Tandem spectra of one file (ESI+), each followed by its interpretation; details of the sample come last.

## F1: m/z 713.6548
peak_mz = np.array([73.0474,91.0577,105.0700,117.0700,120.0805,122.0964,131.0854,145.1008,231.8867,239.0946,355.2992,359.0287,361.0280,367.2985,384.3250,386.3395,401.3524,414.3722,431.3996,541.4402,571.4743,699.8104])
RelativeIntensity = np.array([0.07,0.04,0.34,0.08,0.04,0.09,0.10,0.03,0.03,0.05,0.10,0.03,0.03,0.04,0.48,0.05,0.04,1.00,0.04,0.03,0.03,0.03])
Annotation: By mass alone: 131.0854 C10H11+, 122.0964 C8H12N+, 117.0700 C9H9+, 105.0700 C8H9+. No formula scored well. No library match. The spectrum may be mixed. tR 12.3 min. Energy setting: 30.

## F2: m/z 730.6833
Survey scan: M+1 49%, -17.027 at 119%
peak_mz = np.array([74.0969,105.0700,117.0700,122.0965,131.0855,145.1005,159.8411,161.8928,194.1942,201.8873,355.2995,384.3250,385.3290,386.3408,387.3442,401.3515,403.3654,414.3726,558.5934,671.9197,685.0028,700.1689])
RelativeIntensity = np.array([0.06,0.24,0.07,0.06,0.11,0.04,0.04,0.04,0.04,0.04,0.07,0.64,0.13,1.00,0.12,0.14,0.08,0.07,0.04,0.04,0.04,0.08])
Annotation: By mass alone: 131.0855 C10H11+, 122.0965 C8H12N+, 117.0700 C9H9+, 105.0700 C8H9+, 74.0969 C4H12N+. No formula scored well. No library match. tR 12.3 min. Energy setting: 30.

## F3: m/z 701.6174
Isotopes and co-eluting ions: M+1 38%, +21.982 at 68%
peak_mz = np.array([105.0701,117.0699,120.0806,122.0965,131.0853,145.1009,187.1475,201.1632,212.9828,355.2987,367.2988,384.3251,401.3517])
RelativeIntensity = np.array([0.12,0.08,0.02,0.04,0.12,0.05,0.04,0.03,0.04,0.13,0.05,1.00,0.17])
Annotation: Tentative composition C44H81N2O4+. tR 12.3 min. Energy setting: 30.

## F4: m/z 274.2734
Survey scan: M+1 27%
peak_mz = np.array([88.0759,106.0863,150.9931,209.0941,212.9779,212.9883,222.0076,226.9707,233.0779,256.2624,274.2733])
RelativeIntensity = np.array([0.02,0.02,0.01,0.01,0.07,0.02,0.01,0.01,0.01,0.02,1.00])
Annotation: Losses from the precursor: H2O to 256.2624. Tentative composition C16H36NO2+. tR 12.4 min. Energy setting: 30.

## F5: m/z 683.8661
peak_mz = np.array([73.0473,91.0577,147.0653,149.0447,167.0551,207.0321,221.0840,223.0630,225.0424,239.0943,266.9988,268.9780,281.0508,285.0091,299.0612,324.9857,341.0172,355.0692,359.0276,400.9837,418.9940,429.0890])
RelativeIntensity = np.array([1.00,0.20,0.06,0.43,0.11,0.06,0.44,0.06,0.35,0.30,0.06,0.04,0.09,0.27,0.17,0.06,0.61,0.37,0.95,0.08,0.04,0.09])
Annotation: Reads as siloxane background ion. The spectrum may be mixed. tR 12.4 min. Energy setting: 30.

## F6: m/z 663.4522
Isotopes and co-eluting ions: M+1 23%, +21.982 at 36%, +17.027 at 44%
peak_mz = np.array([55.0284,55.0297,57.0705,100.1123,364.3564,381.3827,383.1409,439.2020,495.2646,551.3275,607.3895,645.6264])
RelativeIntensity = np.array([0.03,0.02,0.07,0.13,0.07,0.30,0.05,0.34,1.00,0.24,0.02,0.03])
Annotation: Fragments: 551.3275 C34H48O4P+, 57.0705 C4H9+. Ion formula C42H64O4P+; adduct and structure open. tR 12.4 min. Energy setting: 30.

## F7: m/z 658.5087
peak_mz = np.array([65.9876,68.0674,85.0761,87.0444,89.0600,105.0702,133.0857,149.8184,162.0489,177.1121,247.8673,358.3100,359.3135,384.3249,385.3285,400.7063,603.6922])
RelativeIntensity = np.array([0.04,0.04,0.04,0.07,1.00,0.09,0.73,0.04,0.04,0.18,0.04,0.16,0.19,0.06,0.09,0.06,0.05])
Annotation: Assigned ions: 358.3100 C24H40NO+, 177.1121 C8H17O4+, 133.0857 C6H13O3+, 105.0702 C8H9+, 89.0600 C4H9O2+, 87.0444 C4H7O2+. Likely formula C33H68O11 ([M+NH4]+, ion C33H72NO11+). Likely class: Organooxygen compounds. tR 12.4 min. Energy setting: 30.
Structure candidates for C33H68O11 [M+NH4]+, most likely first: C13-Alcohol-10-ethoxylate, CCCCCCCCCCCCCOCCOCCOCCOCCOCCOCCOCCOCCOCCOCCO: 0.11; CCCCCCCCCCCC(C)OCCOCCOCCOCCOCCOCCOCCOCCOCCOCCO: 0.11; CC(C)CCCCCCCCCCOCCOCCOCCOCCOCCOCCOCCOCCOCCOCCO: 0.05; something else: 0.73

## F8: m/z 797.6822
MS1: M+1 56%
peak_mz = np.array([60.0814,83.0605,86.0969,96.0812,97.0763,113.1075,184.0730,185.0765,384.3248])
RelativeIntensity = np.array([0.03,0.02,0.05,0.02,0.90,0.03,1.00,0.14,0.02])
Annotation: By mass alone: 97.0763 C5H9N2+, 86.0969 C5H12N+. No formula scored well. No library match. tR 12.4 min. Energy setting: 30.

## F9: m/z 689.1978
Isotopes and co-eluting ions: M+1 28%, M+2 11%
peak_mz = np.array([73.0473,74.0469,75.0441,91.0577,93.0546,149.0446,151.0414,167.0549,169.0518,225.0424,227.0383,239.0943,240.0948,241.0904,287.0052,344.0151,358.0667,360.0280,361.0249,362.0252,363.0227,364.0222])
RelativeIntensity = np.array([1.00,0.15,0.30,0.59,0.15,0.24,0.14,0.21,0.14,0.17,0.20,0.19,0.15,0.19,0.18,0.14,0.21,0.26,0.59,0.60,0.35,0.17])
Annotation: By mass alone: 149.0446 C5H9O5+, 93.0546 C3H9O3+, 75.0441 C3H7O2+. No formula scored well. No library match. tR 12.4 min. Energy setting: 30.

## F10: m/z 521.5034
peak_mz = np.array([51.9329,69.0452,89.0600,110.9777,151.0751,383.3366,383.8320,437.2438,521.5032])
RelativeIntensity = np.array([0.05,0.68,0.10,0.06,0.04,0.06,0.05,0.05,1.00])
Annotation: Tentative formulas, best first: C33H65N2O2+, score 0.69. Under C33H65N2O2+: main product ions: 151.0751 C9H11O2+, 69.0452 C3H5N2+. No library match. tR 12.4 min. Energy setting: 30.

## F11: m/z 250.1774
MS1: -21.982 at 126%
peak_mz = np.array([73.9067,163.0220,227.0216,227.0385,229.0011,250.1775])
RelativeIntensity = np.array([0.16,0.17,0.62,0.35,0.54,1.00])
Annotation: Ion formula C13H25NNaO2+; adduct and structure open. Another ion of the same compound would help confirm this. Much of the strong signal is not assigned to this ion. tR 12.4 min. Energy setting: 30.

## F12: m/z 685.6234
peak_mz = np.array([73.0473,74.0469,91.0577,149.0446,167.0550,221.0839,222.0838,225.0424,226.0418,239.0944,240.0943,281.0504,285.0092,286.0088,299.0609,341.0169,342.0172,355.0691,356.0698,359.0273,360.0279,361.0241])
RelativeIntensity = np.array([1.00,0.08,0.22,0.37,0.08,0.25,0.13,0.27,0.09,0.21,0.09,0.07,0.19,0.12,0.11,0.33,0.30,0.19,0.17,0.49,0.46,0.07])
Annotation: Reads as siloxane background ion. The spectrum may be mixed. tR 12.4 min. Energy setting: 30.

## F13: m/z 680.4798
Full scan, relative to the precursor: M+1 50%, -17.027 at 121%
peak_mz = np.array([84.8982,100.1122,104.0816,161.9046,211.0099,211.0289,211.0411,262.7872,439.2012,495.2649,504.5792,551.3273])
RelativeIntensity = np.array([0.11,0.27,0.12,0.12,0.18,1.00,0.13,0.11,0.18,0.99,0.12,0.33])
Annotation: Ion formula C42H67NO4P+; adduct and structure open. Another ion of the same compound would help confirm this. tR 12.4 min. Energy setting: 30.

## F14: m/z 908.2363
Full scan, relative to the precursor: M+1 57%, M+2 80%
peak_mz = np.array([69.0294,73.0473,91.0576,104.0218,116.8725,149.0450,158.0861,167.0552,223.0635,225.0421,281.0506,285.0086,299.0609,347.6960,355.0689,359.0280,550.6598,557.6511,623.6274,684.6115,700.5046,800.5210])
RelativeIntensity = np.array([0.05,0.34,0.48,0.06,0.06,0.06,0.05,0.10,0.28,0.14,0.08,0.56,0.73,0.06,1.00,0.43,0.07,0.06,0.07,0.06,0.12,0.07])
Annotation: Reads as siloxane background ion. tR 12.4 min. Energy setting: 30.

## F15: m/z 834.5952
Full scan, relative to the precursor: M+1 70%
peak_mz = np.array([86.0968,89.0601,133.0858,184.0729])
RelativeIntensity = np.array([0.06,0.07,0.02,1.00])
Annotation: By mass alone: 89.0601 C4H9O2+, 86.0968 C5H12N+. No formula scored well. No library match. tR 12.4 min. Energy setting: 30.

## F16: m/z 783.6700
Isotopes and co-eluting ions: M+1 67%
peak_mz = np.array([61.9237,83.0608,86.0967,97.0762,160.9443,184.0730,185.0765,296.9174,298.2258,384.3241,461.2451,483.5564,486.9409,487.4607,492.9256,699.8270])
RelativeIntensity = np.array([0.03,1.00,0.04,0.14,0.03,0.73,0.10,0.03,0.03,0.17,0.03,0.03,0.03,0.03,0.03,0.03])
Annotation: By mass alone: 97.0762 C5H9N2+, 83.0608 C4H7N2+. No formula scored well. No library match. tR 12.4 min. Energy setting: 30.

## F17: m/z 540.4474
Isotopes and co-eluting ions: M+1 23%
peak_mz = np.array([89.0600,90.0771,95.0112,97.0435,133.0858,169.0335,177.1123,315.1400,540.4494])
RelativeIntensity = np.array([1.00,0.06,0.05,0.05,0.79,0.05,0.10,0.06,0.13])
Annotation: [M+NH4]+ of C28H58O8; a weak lead is CCCCCCCCCCCCCCOCCOCCOCCOCCOCCOCCOCCO or something close to it. Likely class: Organooxygen compounds. tR 12.4 min. Energy setting: 30.
Structure candidates for C28H58O8 [M+NH4]+, most likely first: CCCCCCCCCCCCCCOCCOCCOCCOCCOCCOCCOCCO: 0.35; something else: 0.65

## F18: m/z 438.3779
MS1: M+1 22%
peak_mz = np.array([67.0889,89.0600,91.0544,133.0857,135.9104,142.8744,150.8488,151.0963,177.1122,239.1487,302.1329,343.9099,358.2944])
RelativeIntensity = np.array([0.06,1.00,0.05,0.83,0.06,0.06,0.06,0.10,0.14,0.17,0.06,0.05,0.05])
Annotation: Assigned ions: 239.1487 C10H23O6+, 151.0963 C6H15O4+. Likely formula C23H48O6 ([M+NH4]+, ion C23H52NO6+). Likely class: Organooxygen compounds. tR 12.4 min. Energy setting: 30.
Structure candidates for C23H48O6 [M+NH4]+, most likely first: 2-[2-[2-[2-(2-tridecoxyethoxy)ethoxy]ethoxy]ethoxy]ethanol, CCCCCCCCCCCCCOCCOCCOCCOCCOCCO: 0.13; CCCCCCCCCCCC(C)OCCOCCOCCOCCOCCO (in silico): 0.08; CCCCCCCC(CCCCC)OCCOCCOCCOCCOCCO: 0.03; something else: 0.76

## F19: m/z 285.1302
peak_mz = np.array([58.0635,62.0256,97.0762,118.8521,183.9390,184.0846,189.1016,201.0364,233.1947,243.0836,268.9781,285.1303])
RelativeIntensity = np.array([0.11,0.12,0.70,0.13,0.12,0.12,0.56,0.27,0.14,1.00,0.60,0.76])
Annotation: Losses from the precursor: C3H6 to 243.0836. No formula scored well. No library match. tR 12.4 min. Energy setting: 30.

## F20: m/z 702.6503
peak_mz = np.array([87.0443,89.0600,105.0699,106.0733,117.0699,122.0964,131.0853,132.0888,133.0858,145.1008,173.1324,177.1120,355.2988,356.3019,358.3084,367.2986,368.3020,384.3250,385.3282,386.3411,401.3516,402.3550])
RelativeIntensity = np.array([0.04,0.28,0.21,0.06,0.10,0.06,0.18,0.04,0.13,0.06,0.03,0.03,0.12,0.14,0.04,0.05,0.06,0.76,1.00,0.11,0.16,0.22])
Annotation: By mass alone: 145.1008 C11H13+, 133.0858 C6H13O3+, 131.0853 C10H11+, 122.0964 C8H12N+, 117.0699 C9H9+, 105.0699 C8H9+, 89.0600 C4H9O2+. Commonly read as 89.0600 (polyethylene glycol unit), though other structures fit. No formula scored well. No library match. The spectrum may be mixed. tR 12.4 min. Energy setting: 30.

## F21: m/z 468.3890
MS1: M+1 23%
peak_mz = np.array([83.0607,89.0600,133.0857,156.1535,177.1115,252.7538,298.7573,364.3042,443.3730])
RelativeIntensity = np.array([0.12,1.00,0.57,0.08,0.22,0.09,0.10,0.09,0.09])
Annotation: Likely formula C24H50O7 ([M+NH4]+, ion C24H54NO7+). Likely class: Organooxygen compounds. tR 12.4 min. Energy setting: 30.
Structure candidates for C24H50O7 [M+NH4]+, most likely first: Hexaethylene glycol monododecyl ether, CCCCCCCCCCCCOCCOCCOCCOCCOCCOCCO: 0.31; something else: 0.69

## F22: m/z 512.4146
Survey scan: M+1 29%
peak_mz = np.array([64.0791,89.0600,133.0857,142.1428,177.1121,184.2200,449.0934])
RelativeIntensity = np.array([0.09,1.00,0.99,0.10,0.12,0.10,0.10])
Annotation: Main product ions: 177.1121 C8H17O4+, 133.0857 C6H13O3+, 89.0600 C4H9O2+. [M+NH4]+ of C26H54O8; a weak lead is Dodecylheptaglycol, CCCCCCCCCCCCOCCOCCOCCOCCOCCOCCOCCO or something close to it. Likely class: Organooxygen compounds. tR 12.4 min. Energy setting: 30.
Structure candidates for C26H54O8 [M+NH4]+, most likely first: Dodecylheptaglycol, CCCCCCCCCCCCOCCOCCOCCOCCOCCOCCOCCO: 0.34; something else: 0.66

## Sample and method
Mass spectrometer: Thermo Q Exactive HF-X Orbitrap
Method: reversed phase C30, polarity switching
Run type: pooled QC
Sample metadata: sec fraction: QC Pool; material: Blood (plasma); chromatography: Reversed phase; Thermo Accucore C30 (150 x 2.1 mm, 2.6 µm); sample source: Plasma VLDL Fraction
Project: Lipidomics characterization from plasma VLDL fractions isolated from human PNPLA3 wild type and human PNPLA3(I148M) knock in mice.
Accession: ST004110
